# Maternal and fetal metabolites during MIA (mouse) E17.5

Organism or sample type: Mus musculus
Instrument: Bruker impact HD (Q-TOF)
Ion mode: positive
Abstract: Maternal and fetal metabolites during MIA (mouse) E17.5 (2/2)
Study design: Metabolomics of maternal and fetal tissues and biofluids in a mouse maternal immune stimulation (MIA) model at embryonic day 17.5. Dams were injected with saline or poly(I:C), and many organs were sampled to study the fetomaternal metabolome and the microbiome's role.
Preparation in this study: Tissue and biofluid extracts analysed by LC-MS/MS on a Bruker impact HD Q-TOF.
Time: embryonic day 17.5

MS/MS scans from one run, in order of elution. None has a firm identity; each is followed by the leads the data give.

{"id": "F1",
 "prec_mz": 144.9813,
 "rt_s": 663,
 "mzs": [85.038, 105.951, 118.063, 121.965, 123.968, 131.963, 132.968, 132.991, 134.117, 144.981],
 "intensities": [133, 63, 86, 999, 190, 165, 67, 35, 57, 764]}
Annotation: Reads as inorganic or metal-containing ion. This scan alone may not settle the call. Confidence 0.75.

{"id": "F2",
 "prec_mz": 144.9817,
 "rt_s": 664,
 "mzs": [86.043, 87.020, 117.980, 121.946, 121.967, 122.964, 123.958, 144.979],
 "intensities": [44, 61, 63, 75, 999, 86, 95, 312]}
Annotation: Reads as inorganic or metal-containing ion. Confidence 0.80.

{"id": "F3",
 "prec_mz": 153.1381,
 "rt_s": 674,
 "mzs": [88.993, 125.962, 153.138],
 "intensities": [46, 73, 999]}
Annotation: Ion formula probably C9H17N2+. This scan alone may not settle the call.

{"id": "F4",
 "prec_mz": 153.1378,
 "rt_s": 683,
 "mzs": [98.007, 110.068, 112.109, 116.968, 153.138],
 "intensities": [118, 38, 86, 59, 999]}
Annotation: Ion formula probably C9H17N2+. This scan alone may not settle the call.

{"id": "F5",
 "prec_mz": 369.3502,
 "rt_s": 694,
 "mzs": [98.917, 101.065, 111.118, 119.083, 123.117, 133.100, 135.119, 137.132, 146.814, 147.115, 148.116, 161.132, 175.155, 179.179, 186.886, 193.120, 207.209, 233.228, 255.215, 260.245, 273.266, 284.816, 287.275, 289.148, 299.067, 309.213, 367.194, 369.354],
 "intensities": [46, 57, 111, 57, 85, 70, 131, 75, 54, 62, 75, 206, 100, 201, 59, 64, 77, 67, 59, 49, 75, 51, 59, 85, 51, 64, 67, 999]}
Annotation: Composition C27H45+; not identified further. This scan alone may not settle the call.

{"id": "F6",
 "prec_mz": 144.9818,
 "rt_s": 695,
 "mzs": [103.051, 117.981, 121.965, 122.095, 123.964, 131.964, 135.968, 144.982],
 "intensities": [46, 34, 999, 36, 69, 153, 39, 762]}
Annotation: Reads as inorganic or metal-containing ion. Confidence 0.80.

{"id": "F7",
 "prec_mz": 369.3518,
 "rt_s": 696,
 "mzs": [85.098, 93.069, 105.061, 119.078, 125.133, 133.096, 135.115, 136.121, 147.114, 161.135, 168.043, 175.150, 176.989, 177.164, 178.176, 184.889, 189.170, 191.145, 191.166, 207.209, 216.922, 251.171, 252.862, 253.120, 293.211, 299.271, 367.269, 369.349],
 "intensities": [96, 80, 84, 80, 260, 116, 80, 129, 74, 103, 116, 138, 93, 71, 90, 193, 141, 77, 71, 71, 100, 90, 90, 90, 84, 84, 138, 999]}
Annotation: Composition C27H45+; not identified further. This scan alone may not settle the call.

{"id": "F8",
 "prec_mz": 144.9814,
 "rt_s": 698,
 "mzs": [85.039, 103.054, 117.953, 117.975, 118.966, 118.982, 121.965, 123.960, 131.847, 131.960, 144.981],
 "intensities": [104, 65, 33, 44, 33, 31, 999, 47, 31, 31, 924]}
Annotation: Reads as inorganic or metal-containing ion. Confidence 0.80.

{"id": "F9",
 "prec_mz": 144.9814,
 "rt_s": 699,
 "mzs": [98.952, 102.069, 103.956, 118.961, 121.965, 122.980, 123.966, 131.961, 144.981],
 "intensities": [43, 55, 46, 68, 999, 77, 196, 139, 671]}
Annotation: Reads as inorganic or metal-containing ion. Confidence 0.80.

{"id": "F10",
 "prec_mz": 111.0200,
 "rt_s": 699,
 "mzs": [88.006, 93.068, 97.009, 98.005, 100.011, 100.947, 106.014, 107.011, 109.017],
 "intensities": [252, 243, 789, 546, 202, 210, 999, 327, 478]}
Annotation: Ion formula probably C2H8O3P+. This scan alone may not settle the call. Much of the strong signal is not assigned to this ion.

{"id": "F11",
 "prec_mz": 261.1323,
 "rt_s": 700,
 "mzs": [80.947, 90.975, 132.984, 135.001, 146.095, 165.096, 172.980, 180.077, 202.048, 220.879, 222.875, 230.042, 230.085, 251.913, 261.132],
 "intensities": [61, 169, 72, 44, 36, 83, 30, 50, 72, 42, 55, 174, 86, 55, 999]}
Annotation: Reads as inorganic or metal-containing ion. This scan alone may not settle the call. Confidence 0.68.

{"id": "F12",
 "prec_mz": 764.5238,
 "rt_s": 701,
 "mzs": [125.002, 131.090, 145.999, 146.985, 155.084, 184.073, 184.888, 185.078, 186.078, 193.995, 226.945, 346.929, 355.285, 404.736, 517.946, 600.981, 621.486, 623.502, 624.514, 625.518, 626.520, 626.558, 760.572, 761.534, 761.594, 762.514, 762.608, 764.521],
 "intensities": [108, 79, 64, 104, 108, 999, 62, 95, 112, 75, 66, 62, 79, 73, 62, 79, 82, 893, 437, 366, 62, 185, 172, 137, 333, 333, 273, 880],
 "ion": ["", "", "C4H5NO3P+", "C4H4O4P+", "", "C5H15NO4P+", "", "", "", "", "", "", "C21H39O4+", "", "", "", "", "C41H67O4+", "C37H71NO4P+", "C41H69O4+", "", "", "", "", "", "", "", "C43H75NO8P+ precursor"]}
Annotation: Ion formula probably C43H75NO8P+. Class: Glycerophospholipids. Confidence 0.88.

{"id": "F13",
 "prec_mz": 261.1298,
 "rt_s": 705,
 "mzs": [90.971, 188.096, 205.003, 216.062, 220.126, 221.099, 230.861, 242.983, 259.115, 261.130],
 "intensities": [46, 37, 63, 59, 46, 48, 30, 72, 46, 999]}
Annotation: Reads as inorganic or metal-containing ion. This scan alone may not settle the call. Confidence 0.66.

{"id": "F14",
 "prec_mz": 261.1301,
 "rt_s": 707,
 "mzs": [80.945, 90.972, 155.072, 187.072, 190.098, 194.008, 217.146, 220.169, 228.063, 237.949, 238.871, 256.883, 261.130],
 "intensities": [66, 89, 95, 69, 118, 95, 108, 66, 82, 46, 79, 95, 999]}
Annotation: Reads as inorganic or metal-containing ion. This scan alone may not settle the call. Confidence 0.69.

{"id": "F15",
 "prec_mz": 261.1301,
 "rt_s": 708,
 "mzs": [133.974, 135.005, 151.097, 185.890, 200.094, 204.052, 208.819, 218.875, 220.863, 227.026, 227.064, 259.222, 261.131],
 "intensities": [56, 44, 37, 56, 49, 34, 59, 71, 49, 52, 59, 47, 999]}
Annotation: Reads as inorganic or metal-containing ion. This scan alone may not settle the call. Confidence 0.68.
